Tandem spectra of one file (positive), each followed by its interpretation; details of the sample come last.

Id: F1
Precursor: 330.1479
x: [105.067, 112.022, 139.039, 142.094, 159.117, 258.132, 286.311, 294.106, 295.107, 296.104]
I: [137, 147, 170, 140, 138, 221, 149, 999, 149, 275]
label: [null, null, null, null, "C12H15+", null, null, null, null, "C21H14NO+ (loss of CH6O)"]
Call: Ion formula probably C22H20NO2+. Confidence 0.53. Elutes at 431 s.

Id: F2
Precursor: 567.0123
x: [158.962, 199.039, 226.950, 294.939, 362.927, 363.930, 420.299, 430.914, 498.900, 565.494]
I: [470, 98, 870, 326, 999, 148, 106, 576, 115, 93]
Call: Likely inorganic or metal-containing ion. A better scan would help confirm this. Confidence 0.67. Elutes at 733 s.

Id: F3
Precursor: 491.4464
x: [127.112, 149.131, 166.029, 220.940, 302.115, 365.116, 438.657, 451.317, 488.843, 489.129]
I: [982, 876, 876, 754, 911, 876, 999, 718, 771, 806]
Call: Ion formula probably C32H59O3+. Another ion of the same compound would help confirm this. Elutes at 491 s.

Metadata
Organism: Cyanobacteria
Acquired on: maXis
Preparation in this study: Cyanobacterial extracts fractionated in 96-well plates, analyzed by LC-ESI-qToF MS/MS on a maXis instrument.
Method: LC-ESI-qToF MS/MS, maXis
Study: Cyanobacteria
